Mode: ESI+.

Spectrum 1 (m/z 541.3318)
133.0863:999
89.0602:822 <C4H9O2+>
177.1136:685
124.0815:383
215.1292:349
221.1377:256 <C10H21O5+>
166.0898:227
155.1007:192
188.1037:177
178.1149:163
102.0668:157
80.0548:148
265.1647:121 <C12H25O6+>
87.0440:116 <C4H7O2+>
Best ion formula, uncertain: C27H50NaO9+. The call may need more than this one scan. Elutes at 3.8 min.
Structure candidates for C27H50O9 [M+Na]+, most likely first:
- CCCCCCCCC(CC(=O)O)OC(=O)CC(CCCCCCC)OC1OC(C)C(O)C(O)C1O (in silico) (0.08)
- CCCCCCCC(CC(=O)OC)OC(=O)CC(CCCCCCC)OC1OC(C)C(O)C(O)C1O (in silico) (0.03)
- none of these (0.89)

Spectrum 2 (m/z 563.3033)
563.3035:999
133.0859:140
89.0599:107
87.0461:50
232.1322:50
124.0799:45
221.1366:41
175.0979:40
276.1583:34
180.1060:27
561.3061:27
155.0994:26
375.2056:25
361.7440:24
Best ion formula, uncertain: C27H47O12+. A better scan would help confirm this. Elutes at 3.8 min.

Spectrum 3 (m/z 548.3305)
89.0606:999
133.0855:907
177.1109:534 <C8H17O4+>
144.0795:368
210.1147:357
188.1028:310
243.1543:237
87.0451:231
221.1403:221 <C13H19NO2+•>
146.0963:217
102.0676:208
166.0905:203
254.1418:183
276.1559:182
Best ion formula, uncertain: C23H50NO13+. A better scan would help confirm this. Elutes at 3.8 min.

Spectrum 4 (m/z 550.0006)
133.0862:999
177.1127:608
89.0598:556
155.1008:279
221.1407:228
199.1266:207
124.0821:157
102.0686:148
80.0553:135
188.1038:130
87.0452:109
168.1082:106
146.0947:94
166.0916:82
Low-mass fragments fit 89.0598 C4H9O2+. Elutes at 3.9 min.

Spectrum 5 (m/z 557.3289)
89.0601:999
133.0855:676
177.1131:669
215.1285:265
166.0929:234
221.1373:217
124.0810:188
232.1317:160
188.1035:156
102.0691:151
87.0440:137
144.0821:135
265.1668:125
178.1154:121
Low-mass fragments fit 89.0601 C4H9O2+, 87.0440 C4H7O2+. Elutes at 3.9 min.

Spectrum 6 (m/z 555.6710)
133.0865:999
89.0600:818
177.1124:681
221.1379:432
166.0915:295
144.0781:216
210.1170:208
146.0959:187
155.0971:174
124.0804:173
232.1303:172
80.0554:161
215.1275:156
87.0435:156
Low-mass fragments fit 146.0959 C10H12N+, 89.0600 C4H9O2+, 87.0435 C4H7O2+. Elutes at 3.9 min.

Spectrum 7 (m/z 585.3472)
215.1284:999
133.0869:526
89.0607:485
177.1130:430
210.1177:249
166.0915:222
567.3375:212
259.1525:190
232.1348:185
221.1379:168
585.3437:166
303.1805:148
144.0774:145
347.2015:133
Best ion formula, uncertain: C27H53O13+. A better scan would help confirm this. Elutes at 3.9 min.

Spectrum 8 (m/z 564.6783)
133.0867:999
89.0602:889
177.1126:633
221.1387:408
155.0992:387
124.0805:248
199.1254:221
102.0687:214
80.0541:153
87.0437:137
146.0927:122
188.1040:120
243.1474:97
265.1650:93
Low-mass fragments fit 89.0602 C4H9O2+, 87.0437 C4H7O2+. Elutes at 3.9 min.

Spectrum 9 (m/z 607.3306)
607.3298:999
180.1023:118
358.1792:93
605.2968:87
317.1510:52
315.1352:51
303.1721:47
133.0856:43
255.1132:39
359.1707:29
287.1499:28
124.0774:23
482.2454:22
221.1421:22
Best ion formula, uncertain: C29H51O13+. A better scan would help confirm this. Elutes at 3.9 min.

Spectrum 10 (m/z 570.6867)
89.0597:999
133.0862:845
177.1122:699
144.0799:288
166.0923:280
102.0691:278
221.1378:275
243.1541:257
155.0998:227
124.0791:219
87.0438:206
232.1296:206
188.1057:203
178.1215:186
Low-mass fragments fit 144.0799 C10H10N+, 89.0597 C4H9O2+, 87.0438 C4H7O2+. Elutes at 3.9 min.

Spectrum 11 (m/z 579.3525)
133.0864:999
89.0601:842
177.1132:626
221.1387:330
155.0996:299
124.0811:275
199.1260:223
102.0687:198
243.1537:176
265.1639:127 <C12H25O6+>
87.0444:120 <C4H7O2+>
168.1079:106
146.0932:102
576.9781:98
Best ion formula, uncertain: C32H51O9+. A better scan would help confirm this. Elutes at 3.9 min.

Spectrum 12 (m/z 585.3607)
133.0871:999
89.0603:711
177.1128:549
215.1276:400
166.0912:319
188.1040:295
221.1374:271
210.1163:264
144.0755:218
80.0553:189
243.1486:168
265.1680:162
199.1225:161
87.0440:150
Low-mass fragments fit 144.0755 C5H10N3O2+, 89.0603 C4H9O2+, 87.0440 C4H7O2+. Elutes at 3.9 min.

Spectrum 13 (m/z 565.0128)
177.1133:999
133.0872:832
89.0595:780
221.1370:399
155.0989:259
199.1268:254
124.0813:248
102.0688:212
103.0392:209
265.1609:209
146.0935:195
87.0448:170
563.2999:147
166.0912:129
Low-mass fragments fit 103.0392 C4H7O3+, 89.0595 C4H9O2+, 87.0448 C4H7O2+. Elutes at 3.9 min.

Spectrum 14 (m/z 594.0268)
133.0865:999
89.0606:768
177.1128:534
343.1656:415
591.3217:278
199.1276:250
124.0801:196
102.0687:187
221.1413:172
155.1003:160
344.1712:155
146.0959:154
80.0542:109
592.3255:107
Low-mass fragments fit 146.0959 C10H12N+, 89.0606 C4H9O2+. Elutes at 3.9 min.

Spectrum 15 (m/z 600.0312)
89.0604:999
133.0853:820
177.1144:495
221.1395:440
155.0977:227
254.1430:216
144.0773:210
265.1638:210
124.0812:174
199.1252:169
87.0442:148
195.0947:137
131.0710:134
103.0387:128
Low-mass fragments fit 131.0710 C6H11O3+, 103.0387 C4H7O3+, 89.0604 C4H9O2+, 87.0442 C4H7O2+. Elutes at 3.9 min.

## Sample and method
Sample origin: Homo sapiens
Mass spectrometer: maXis
Preparation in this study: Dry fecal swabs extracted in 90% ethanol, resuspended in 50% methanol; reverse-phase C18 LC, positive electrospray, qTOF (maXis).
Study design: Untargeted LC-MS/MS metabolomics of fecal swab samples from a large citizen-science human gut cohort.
Material: feces
Clinical group: unhealthy (not otherwise specified)
Extract: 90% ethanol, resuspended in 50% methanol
Study: AmericanGut3K dataset
Tags: Fecal
